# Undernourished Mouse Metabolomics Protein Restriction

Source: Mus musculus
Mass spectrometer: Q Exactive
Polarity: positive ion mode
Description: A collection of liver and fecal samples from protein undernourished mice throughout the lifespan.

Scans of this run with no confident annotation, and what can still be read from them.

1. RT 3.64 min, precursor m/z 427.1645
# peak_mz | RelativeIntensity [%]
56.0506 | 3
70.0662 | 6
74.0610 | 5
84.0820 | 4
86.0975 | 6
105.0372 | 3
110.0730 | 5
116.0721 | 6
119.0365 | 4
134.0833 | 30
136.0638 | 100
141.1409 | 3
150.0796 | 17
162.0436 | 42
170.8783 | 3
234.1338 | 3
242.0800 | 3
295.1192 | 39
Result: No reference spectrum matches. No confident formula.

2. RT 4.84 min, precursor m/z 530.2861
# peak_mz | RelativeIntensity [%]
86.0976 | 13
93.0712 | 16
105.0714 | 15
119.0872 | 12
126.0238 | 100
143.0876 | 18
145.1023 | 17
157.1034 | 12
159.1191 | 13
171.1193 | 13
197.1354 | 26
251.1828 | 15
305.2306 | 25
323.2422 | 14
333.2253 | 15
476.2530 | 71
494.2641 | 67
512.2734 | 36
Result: Ion formula probably C28H40N3O7+.

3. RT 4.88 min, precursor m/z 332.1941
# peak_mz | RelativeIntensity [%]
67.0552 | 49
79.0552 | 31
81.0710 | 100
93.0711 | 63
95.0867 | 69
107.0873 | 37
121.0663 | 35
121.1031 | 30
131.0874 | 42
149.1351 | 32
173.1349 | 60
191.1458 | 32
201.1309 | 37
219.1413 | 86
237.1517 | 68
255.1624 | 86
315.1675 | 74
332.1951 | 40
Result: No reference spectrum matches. No confident formula. Precursor loses NH3 to 315.1675.

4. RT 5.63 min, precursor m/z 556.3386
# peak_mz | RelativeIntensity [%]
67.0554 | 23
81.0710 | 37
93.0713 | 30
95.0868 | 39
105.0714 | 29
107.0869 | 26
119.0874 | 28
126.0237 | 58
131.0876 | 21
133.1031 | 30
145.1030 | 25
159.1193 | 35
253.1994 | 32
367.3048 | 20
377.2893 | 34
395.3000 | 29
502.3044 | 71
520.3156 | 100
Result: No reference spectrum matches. No confident formula. Precursor loses 2 H2O to 520.3156, 3 H2O to 502.3044.

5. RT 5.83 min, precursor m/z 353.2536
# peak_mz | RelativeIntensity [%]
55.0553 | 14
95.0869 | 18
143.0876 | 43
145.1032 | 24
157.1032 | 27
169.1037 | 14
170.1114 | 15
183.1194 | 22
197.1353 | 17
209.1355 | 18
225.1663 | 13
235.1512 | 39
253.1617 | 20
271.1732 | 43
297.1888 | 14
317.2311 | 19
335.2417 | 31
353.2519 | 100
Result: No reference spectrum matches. No confident formula. Precursor loses H2O to 335.2417, 2 H2O to 317.2311.

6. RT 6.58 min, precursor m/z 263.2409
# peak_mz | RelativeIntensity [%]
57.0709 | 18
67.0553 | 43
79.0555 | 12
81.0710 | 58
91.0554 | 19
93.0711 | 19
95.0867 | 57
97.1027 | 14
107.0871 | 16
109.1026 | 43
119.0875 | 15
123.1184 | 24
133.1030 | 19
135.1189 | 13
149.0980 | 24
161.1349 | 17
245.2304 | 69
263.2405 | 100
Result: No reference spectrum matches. No confident formula. Precursor loses H2O to 245.2304.

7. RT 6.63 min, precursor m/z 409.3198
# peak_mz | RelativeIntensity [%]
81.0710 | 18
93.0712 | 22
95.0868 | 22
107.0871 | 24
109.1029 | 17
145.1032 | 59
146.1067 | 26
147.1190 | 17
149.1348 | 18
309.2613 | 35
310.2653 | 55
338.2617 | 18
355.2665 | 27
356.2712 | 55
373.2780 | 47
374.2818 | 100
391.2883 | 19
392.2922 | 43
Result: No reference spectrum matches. No confident formula. Precursor loses NH3 to 392.2922, H2O + NH3 to 374.2818.

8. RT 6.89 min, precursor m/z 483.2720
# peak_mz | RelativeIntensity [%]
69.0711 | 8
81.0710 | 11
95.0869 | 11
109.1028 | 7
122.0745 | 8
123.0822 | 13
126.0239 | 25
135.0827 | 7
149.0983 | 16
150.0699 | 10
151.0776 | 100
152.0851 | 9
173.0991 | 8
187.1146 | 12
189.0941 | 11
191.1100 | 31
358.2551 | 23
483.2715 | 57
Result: Ion formula probably C27H40NaO6+. Another ion of the same compound would help confirm this. Some main peaks are unassigned, so the spectrum may be mixed.

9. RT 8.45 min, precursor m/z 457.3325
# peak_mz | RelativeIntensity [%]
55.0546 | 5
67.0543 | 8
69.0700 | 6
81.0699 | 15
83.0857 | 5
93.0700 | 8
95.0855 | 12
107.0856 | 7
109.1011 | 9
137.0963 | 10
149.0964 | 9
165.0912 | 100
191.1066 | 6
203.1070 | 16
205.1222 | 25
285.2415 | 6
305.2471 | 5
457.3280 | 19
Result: Main product ions: 205.1222 C13H17O2+, 165.0912 C10H13O2+. Tentatively CC(=CCCC(C)=CCCC1(C)CCc2c(C)c(O)c(C)c(C)c2O1)CCC=C(CO)CO or a related isomer (C29H44O4, [M+H]+). Class: Prenol lipids. Estimated probability 0.50.
Chance of each structure for C29H44O4 [M+H]+: CC(=CCCC(C)=CCCC1(C)CCc2c(C)c(O)c(C)c(C)c2O1)CCC=C(CO)CO, p=15%; CC(=CCCC1(C)CCc2c(C)c(O)c(C)c(C)c2O1)CCC=C(C)CCCC(C)C(=O)O (in silico), p=5%; not listed, p=80%

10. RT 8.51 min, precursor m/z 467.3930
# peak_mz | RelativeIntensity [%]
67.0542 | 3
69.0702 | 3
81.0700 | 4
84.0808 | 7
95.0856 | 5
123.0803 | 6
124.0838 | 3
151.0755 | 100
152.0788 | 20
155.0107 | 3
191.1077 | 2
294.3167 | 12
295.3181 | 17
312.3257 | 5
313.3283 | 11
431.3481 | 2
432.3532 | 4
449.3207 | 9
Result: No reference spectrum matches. No confident formula. Small ions: 123.0803 C8H11O+, 84.0808 C5H10N+.

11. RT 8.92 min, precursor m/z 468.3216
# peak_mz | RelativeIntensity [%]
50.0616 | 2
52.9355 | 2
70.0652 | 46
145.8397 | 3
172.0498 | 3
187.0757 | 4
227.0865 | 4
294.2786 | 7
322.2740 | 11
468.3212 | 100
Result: Fragments: 322.2740 C20H36NO2+, 294.2786 C19H36NO+, 187.0757 C12H11O2+, 172.0498 C9H6N3O+, 70.0652 C4H8N+. Ion formula probably C28H42N3O3+. Estimated probability 0.68.
